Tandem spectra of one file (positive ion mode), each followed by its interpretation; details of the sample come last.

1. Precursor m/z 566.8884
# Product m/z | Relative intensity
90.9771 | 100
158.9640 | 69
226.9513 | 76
Reads as inorganic or metal-containing ion. Confidence 0.80. RT 0.9 min.

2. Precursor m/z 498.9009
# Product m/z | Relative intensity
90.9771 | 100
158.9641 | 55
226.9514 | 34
Reads as salt cluster ion (C7H3O10F6Na6+). Confidence 0.96. RT 0.9 min.

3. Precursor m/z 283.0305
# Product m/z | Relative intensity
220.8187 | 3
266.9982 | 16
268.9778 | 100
Reads as inorganic or metal-containing ion. Confidence 0.80. RT 0.9 min.

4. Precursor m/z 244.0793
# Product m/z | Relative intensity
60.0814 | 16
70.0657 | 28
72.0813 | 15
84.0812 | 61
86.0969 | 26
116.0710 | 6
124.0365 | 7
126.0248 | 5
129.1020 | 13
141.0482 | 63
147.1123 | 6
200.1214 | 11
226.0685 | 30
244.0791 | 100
Tentative composition C8H15NNaO6+. The call may need more than this one scan. Confidence 0.67. RT 0.9 min.
Peaks:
- 60.0814 = C3H10N+
- 70.0657 = C4H8N+
- 72.0813 = C4H10N+
- 84.0812 = C5H10N+
- 86.0969 = C5H12N+
- 116.0710 = C5H10NO2+
- 124.0365 = C4H7NNaO2+
- 226.0685 = C8H13NNaO5+
- 244.0791 = C8H15NNaO6+ precursor
Chance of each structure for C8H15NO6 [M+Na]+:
- N-acetylglucosamine, CC(=O)NC1C(O)OC(CO)C(O)C1O (0.23)
- N-Acetyl-D-Mannosamine, CC(=O)NC(C=O)C(O)C(O)C(O)CO (0.05)
- CN(C=O)C1C(O)OC(CO)C(O)C1O (0.03)
- none of these (0.69)

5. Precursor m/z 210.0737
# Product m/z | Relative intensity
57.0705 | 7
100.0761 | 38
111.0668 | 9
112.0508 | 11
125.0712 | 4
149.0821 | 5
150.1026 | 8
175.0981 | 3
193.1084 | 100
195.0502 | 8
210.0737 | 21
Ion formula C8H13NNaO4+; adduct and structure open. Another ion of the same compound would help confirm this. RT 1.0 min.

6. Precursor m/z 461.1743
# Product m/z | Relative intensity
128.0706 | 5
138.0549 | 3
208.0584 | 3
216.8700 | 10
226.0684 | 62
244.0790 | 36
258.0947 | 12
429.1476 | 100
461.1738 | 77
Tentatively COC1OC(CO)C(OC2OC(CO)C(O)C(O)C2NC(C)=O)C(O)C1NC(C)=O or a related isomer (C17H30N2O11, [M+Na]+). Class: Organooxygen compounds. Confidence 0.51. RT 1.0 min.
Peaks:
- 128.0706 = C6H10NO2+
- 226.0684 = C8H13NNaO5+
- 244.0790 = C8H15NNaO6+
- 258.0947 = C9H17NNaO6+
- 429.1476 = C16H26N2NaO10+
- 461.1738 = C17H30N2NaO11+ precursor
Chance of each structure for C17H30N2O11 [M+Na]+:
- COC1OC(CO)C(OC2OC(CO)C(O)C(O)C2NC(C)=O)C(O)C1NC(C)=O (0.14)
- alpha-GalNpAc-(1->3)-GalpNAc-OMe, COC1OC(CO)C(O)C(OC2OC(CO)C(O)C(O)C2NC(C)=O)C1NC(C)=O (0.12)
- COC1C(CO)OC(OC2C(CO)OC(O)C(NC(C)=O)C2O)C(NC(C)=O)C1O (0.03)
- none of these (0.71)

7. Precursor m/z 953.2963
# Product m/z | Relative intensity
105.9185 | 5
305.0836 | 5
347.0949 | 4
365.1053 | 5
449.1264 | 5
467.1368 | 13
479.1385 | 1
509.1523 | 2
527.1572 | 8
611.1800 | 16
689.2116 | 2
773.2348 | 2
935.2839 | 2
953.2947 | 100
Tentative composition C34H58NaO29+. Confidence 0.64. RT 1.0 min.
Peaks:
- 347.0949 = C12H20NaO10+
- 365.1053 = C12H22NaO11+
- 449.1264 = C16H26NaO13+
- 467.1368 = C16H28NaO14+
- 479.1385 = C17H28NaO14+
- 509.1523 = C20H29O15+
- 611.1800 = C22H36NaO18+
- 689.2116 = C24H42NaO21+
- 773.2348 = C28H46NaO23+
- 953.2947 = C34H58NaO29+ precursor

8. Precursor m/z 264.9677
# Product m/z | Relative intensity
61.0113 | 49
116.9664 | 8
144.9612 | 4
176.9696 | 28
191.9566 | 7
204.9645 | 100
Reads as inorganic or metal-containing ion. Confidence 0.80. RT 1.0 min.

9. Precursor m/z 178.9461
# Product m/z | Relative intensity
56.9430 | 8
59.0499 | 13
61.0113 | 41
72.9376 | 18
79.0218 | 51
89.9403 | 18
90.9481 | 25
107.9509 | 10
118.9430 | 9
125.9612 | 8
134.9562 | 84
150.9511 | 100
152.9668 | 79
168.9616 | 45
Reads as inorganic or metal-containing ion. Confidence 0.80. RT 1.0 min.

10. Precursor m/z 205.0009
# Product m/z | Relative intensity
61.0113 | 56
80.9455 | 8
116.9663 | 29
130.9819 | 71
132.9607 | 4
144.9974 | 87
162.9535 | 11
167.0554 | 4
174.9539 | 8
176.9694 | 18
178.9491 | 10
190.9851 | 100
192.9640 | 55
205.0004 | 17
Reads as inorganic or metal-containing ion. This scan alone may not settle the call. Confidence 0.78. RT 1.0 min.

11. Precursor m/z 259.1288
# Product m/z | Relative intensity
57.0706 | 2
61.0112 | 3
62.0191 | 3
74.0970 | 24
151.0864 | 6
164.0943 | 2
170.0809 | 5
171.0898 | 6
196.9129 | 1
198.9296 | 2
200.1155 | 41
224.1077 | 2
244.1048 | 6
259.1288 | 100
Ion C11H19N2O5+, likely [M+H]+ of C11H18N2O5; structure open. Confidence 0.86. RT 1.0 min.
Peaks:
- 74.0970 = C4H12N+
- 151.0864 = C8H11N2O+
- 170.0809 = C8H12NO3+
- 259.1288 = C11H19N2O5+ precursor
Chance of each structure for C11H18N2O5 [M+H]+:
- aplysiapalythine C, CN=C1CC(O)(CO)CC(NCC(=O)O)=C1OC (0.21)
- CNC1=C(OC)C(=NCC(=O)O)CC(O)(CO)C1 (in silico) (0.03)
- none of these (0.76)

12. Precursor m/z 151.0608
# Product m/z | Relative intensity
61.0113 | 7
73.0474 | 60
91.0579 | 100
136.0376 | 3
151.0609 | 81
Tentative composition C6H15S2+. Confidence 0.65. RT 1.0 min.
Peaks:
- 61.0113 = C2H5S+
- 91.0579 = C4H11S+
- 151.0609 = C6H15S2+ precursor
Chance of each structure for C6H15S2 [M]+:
- CC[S+](CC)CCS (in silico) (0.20)
- none of these (0.80)

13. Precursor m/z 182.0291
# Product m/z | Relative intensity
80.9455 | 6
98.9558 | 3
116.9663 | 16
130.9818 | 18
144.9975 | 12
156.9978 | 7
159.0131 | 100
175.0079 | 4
Reads as inorganic or metal-containing ion. This scan alone may not settle the call. Confidence 0.78. RT 1.1 min.

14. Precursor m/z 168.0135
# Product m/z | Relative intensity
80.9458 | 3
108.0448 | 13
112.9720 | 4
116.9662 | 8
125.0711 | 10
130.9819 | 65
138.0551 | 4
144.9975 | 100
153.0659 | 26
Reads as inorganic or metal-containing ion. This scan alone may not settle the call. Confidence 0.78. RT 1.1 min.

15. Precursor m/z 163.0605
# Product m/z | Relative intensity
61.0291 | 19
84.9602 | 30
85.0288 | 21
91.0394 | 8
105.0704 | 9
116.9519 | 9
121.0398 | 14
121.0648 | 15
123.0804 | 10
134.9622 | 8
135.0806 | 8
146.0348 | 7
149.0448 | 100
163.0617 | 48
Reads as siloxane background ion. This scan alone may not settle the call. Confidence 0.93. RT 1.1 min.

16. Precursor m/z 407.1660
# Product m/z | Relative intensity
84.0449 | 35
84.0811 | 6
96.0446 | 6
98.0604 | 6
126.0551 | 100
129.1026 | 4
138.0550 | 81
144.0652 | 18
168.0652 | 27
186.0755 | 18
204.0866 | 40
Tentatively NAGOS-2, CC(=O)NC1C(O)OC(CO)C(OC2OC(CO)C(O)C(O)C2NC(C)=O)C1O (C16H28N2O11, [M+H-H2O]+). Class: Organooxygen compounds. Confidence 0.69. RT 1.2 min.
Peaks:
- 84.0449 = C4H6NO+
- 84.0811 = C5H10N+
- 96.0446 = C5H6NO+
- 98.0604 = C5H8NO+
- 126.0551 = C6H8NO2+
- 138.0550 = C7H8NO2+
- 144.0652 = C6H10NO3+
- 168.0652 = C8H10NO3+
- 186.0755 = C8H12NO4+
- 204.0866 = C8H14NO5+
Chance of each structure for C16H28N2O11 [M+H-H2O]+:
- NAGOS-2, CC(=O)NC1C(O)OC(CO)C(OC2OC(CO)C(O)C(O)C2NC(C)=O)C1O (0.69)
- GlcpNAc-(1->3)-GalpNAc, CC(=O)NC1C(OC2C(O)C(CO)OC(O)C2NC(C)=O)OC(CO)C(O)C1O (0.07)
- CC(=O)NC1C(O)OC(COC2OC(CO)C(O)C(O)C2NC(C)=O)C(O)C1O (0.03)
- none of these (0.21)

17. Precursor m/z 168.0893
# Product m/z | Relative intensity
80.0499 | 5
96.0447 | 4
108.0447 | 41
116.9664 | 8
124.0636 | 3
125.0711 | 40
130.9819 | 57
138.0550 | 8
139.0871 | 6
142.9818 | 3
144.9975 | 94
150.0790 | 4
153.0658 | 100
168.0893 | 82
Low-mass fragments fit 153.0658 C7H9N2O2+, 139.0871 C7H11N2O+, 138.0550 C7H8NO2+, 125.0711 C6H9N2O+, 108.0447 C6H6NO+. No formula scored well. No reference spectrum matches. RT 1.2 min.

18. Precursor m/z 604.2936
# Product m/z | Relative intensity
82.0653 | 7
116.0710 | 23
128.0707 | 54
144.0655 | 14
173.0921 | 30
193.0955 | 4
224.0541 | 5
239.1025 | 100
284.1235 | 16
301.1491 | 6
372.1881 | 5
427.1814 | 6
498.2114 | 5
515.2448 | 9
Low-mass fragments fit 173.0921 C7H13N2O3+, 144.0655 C6H10NO3+, 128.0707 C6H10NO2+, 116.0710 C5H10NO2+, 82.0653 C5H8N+. No formula scored well. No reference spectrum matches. RT 1.2 min.

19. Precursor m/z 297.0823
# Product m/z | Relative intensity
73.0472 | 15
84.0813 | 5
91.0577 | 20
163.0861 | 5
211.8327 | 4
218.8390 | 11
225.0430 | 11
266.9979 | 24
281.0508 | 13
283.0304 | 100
Reads as iron adduct ion (FeC10H25O4S+). Confidence 0.68. RT 1.2 min.

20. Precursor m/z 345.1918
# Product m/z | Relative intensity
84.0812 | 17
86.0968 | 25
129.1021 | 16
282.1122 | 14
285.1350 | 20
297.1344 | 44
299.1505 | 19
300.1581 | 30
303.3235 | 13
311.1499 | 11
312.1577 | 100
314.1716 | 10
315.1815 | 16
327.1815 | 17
Neutral losses: H2O to 327.1815, CH2O to 315.1815, C2H6O to 299.1505. Low-mass fragments fit 129.1021 C6H13N2O+, 86.0968 C5H12N+, 84.0812 C5H10N+. Possible markers: 86.0968 (leucine or isoleucine immonium), 84.0812 (lysine or pipecolate immonium). No formula scored well. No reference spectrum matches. RT 1.2 min.

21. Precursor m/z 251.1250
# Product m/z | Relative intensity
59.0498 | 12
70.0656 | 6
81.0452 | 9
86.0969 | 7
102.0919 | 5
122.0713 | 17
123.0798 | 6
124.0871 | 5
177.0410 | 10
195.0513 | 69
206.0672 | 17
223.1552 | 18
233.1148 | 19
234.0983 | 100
Tentative composition C10H15N6O2+. Confidence 0.60. RT 1.2 min.
Peaks:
- 59.0498 = C3H7O+
- 70.0656 = C4H8N+
- 81.0452 = C4H5N2+
- 86.0969 = C5H12N+
- 102.0919 = C5H12NO+
- 122.0713 = C6H8N3+
- 124.0871 = C6H10N3+
- 177.0410 = C7H5N4O2+
- 206.0672 = C8H8N5O2+
- 233.1148 = C10H13N6O+
- 234.0983 = C10H12N5O2+

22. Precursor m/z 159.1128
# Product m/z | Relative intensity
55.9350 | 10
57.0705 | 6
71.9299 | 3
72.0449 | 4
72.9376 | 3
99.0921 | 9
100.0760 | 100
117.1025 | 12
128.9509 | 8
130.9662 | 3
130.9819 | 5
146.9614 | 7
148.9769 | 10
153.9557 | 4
Tentative composition C7H15N2O2+. The call may need more than this one scan. Confidence 0.84. RT 1.2 min.
Peaks:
- 57.0705 = C4H9+
- 72.0449 = C3H6NO+
- 99.0921 = C5H11N2+
- 100.0760 = C5H10NO+
- 117.1025 = C5H13N2O+
Chance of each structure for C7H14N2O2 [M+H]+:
- N-(3-acetamidopropyl)acetamide, CC(=O)NCCCNC(C)=O (0.50)
- none of these (0.50)

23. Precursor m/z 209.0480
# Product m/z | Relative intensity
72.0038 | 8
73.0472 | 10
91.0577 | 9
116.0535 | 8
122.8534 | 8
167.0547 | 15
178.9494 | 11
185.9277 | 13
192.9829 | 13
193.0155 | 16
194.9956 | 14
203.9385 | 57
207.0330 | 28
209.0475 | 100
Reads as siloxane background ion. This scan alone may not settle the call. Confidence 0.93. RT 1.2 min.

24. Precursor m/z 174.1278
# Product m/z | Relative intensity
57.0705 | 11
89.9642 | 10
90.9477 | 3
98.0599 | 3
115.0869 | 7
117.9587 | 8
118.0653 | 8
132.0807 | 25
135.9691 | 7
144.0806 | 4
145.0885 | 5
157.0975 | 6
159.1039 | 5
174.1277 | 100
Tentatively 2,2,4-Trimethyl-1,2-dihydroquinoline, CC1=CC(C)(C)Nc2ccccc21 (C12H15N, [M+H]+). Confidence 0.59. RT 1.2 min.
Peaks:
- 57.0705 = C4H9+
- 118.0653 = C8H8N+
- 132.0807 = C9H10N+
- 144.0806 = C10H10N+
- 145.0885 = C10H11N+•
- 159.1039 = C11H13N+•
- 174.1277 = C12H16N+ precursor
Chance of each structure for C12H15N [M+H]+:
- 2,2,4-Trimethyl-1,2-dihydroquinoline, CC1=CC(C)(C)Nc2ccccc21 (0.59)
- 3-tert-butyl-1H-indole, CC(C)(C)c1c[nH]c2ccccc12 (0.06)
- 2-tert-butyl-3H-indole, CC(C)(C)C1=Nc2ccccc2C1 (0.04)
- none of these (0.31)

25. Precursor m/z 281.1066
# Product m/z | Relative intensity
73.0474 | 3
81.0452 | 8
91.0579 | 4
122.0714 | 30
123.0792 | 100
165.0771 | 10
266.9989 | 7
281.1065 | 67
Tentatively Cc1ncc(Cn2c(C)c(CCO)sc2=O)c(N)n1 (C12H16N4O2S, [M+H]+). Confidence 0.66. RT 1.3 min.
Peaks:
- 81.0452 = C4H5N2+
- 122.0714 = C6H8N3+
- 123.0792 = C6H9N3+•
- 165.0771 = C7H9N4O+
- 281.1065 = C12H17N4O2S+ precursor
Chance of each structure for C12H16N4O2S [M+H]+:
- Cc1ncc(Cn2c(C)c(CCO)sc2=O)c(N)n1 (0.66)
- none of these (0.34)

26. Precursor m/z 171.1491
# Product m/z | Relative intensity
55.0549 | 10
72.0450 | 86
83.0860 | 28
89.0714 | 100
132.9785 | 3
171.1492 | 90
Ion C9H19N2O+, likely [M+H]+ of C9H18N2O; structure open. Confidence 0.90. RT 1.3 min.
Peaks:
- 55.0549 = C4H7+
- 72.0450 = C3H6NO+
- 83.0860 = C6H11+
- 89.0714 = C3H9N2O+
- 171.1492 = C9H19N2O+ precursor
Chance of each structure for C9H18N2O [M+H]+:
- 3-Cyclohexyl-1,1-dimethylurea, CN(C)C(=O)NC1CCCCC1 (0.28)
- none of these (0.72)

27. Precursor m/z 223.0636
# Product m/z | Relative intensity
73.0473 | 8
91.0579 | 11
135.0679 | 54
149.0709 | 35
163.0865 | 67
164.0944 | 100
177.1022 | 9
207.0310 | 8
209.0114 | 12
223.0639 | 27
Low-mass fragments fit 163.0865 C9H11N2O+, 149.0709 C8H9N2O+. No formula scored well. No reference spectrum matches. RT 1.3 min.

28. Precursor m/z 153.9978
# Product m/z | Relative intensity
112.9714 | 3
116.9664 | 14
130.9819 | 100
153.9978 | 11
Reads as inorganic or metal-containing ion. Confidence 0.80. RT 1.3 min.

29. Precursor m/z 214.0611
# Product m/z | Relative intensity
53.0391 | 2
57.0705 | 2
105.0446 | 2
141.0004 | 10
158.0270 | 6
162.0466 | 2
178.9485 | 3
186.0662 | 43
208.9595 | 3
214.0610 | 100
Neutral losses: CO to 186.0662. Tentative formulas, best first: C11H8N3O2+ (44% of fragment height). If right, neutral C11H7N3O2, [M+H]+. Assuming C11H8N3O2+: fragments: 186.0662 C10H8N3O+, 105.0446 C6H5N2+. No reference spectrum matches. RT 1.4 min.

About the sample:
Source: Calothrix sp. PCC 6303
Mass spectrometer: Q Exactive HF
Run details: material: culture supernatant; setting: shaking flask culture; extract: solid phase extraction
Title: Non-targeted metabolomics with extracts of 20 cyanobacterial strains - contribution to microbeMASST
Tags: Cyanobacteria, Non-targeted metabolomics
